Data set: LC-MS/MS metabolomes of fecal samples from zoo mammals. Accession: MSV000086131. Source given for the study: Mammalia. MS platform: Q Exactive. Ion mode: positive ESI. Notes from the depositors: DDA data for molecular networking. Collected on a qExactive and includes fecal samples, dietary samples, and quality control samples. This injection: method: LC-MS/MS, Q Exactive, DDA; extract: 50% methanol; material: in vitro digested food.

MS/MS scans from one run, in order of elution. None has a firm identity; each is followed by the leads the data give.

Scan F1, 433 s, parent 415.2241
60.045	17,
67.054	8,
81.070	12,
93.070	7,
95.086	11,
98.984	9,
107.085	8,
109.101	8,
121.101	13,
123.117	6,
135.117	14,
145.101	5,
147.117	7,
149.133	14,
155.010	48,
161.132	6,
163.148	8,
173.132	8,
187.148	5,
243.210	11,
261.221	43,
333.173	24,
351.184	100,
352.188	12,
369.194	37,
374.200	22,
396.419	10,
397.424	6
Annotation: Composition C21H36O6P+; not identified further. This ion alone may not settle the call. Much of the strong signal is not assigned to this ion.

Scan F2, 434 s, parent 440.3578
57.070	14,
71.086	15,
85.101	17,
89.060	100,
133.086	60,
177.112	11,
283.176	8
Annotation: [M+NH4]+ of C22H46O7; a weak lead is CCCCCCCCCCOCCOCCOCCOCCOCCOCCO or something close to it. Likely class: Organooxygen compounds. Confidence 0.63.
Ranked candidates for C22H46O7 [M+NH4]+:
- 63% CCCCCCCCCCOCCOCCOCCOCCOCCOCCO
- 6% CC(C)CCCCCCCOCCOCCOCCOCCOCCOCCO
- 31% not listed
Annotated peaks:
- 57.070 C4H9+
- 71.086 C5H11+
- 85.101 C6H13+
- 89.060 C4H9O2+
- 133.086 C6H13O3+
- 177.112 C8H17O4+
- 283.176 C12H27O7+ (loss of C10H23N)

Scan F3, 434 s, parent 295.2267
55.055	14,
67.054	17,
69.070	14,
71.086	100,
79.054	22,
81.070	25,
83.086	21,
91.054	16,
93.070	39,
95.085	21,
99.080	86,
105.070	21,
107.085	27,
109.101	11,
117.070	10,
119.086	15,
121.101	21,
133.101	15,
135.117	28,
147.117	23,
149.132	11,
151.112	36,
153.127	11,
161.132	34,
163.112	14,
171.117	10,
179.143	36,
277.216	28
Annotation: C18H31O3+; most likely C18H30O3 as [M+H]+. No structure assigned. Likely class: Fatty Acyls. Confidence 0.94.
Annotated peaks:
- 55.055 C4H7+
- 67.054 C5H7+
- 69.070 C5H9+
- 71.086 C5H11+
- 79.054 C6H7+
- 81.070 C6H9+
- 83.086 C6H11+
- 91.054 C7H7+
- 93.070 C7H9+
- 95.085 C7H11+
- 99.080 C6H11O+ (loss of C12H20O2)
- 105.070 C8H9+ (loss of C10H22O3)
- 107.085 C8H11+ (loss of C10H20O3)
- 109.101 C8H13+ (loss of C10H18O3)
- 117.070 C9H9+ (loss of C9H22O3)
- 119.086 C9H11+ (loss of C9H20O3)
- 121.101 C9H13+ (loss of C9H18O3)
- 133.101 C10H13+ (loss of C8H18O3)
- 135.117 C10H15+ (loss of C8H16O3)
- 147.117 C11H15+ (loss of C7H16O3)
- 149.132 C11H17+ (loss of C7H14O3)
- 151.112 C10H15O+ (loss of C8H16O2)
- 153.127 C10H17O+ (loss of C8H14O2)
- 161.132 C12H17+ (loss of C6H14O3)
- 163.112 C11H15O+ (loss of C7H16O2)
- 179.143 C12H19O+ (loss of C6H12O2)
- 277.216 C18H29O2+ (loss of H2O)

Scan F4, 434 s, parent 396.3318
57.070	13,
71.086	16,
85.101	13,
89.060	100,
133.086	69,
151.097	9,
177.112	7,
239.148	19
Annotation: [M+NH4]+ of C20H42O6; a weak lead is 2-[2-[2-[2-(2-decoxyethoxy)ethoxy]ethoxy]ethoxy]ethanol, CCCCCCCCCCOCCOCCOCCOCCOCCO or something close to it. Likely class: Organooxygen compounds. Confidence 0.51.
Ranked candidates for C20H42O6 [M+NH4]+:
- 51% 2-[2-[2-[2-(2-decoxyethoxy)ethoxy]ethoxy]ethoxy]ethanol, CCCCCCCCCCOCCOCCOCCOCCOCCO
- 6% CCCCC(C)CCCCOCCOCCOCCOCCOCCO
- 5% CCCCCCC(C)CCOCCOCCOCCOCCOCCO
- 4% CC(C)CCCCCCCOCCOCCOCCOCCOCCO
- 4% CCCCCC(C)CCCOCCOCCOCCOCCOCCO
- 30% not listed
Annotated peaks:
- 57.070 C4H9+
- 71.086 C5H11+
- 85.101 C6H13+
- 89.060 C4H9O2+
- 133.086 C6H13O3+
- 151.097 C6H15O4+
- 177.112 C8H17O4+
- 239.148 C10H23O6+ (loss of C10H23N)

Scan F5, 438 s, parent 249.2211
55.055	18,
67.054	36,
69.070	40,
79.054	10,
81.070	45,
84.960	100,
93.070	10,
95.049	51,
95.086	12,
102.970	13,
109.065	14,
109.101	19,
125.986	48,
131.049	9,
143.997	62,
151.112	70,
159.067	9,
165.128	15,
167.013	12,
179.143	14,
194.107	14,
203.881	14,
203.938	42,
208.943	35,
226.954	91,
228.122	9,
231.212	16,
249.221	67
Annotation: Ion formula probably C17H29O+.

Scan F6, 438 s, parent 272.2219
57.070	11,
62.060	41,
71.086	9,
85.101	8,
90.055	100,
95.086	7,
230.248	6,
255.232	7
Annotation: C15H30NO3+; most likely C15H29NO3 as [M+H]+. No structure assigned. Likely class: Carboxylic acids and derivatives. Confidence 0.98.
Ranked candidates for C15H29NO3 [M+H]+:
- 18% 2-(dodecanoylamino)propanoic acid, CCCCCCCCCCCC(=O)NC(C)C(=O)O
- 12% N-Dodecanoyl-N-methylglycine, CCCCCCCCCCCC(=O)N(C)CC(=O)O
- 70% not listed
Annotated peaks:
- 57.070 C4H9+
- 62.060 C2H8NO+
- 71.086 C5H11+
- 85.101 C6H13+ (loss of C9H17NO3)
- 90.055 C3H8NO2+ (loss of C12H22O)
- 95.086 C7H11+ (loss of C8H19NO3)

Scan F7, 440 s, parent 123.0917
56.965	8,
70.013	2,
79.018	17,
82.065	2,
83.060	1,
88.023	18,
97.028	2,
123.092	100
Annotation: Ion formula probably C7H11N2+. The call may need more than this one scan.

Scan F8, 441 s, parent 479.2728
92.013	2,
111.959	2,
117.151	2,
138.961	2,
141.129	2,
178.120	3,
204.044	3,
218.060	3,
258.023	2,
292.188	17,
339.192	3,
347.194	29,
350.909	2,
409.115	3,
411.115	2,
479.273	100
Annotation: C23H40N2NaO7+; most likely C23H40N2O7 as [M+Na]+. No structure assigned. Confidence 0.77.
Annotated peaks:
- 178.120 C9H17NNaO+
- 218.060 C15H8NO+
- 292.188 C15H27NNaO3+ (loss of C8H13NO4)
- 347.194 C17H28N2NaO4+ (loss of C6H12O3)
- 479.273 C23H40N2NaO7+ (precursor)
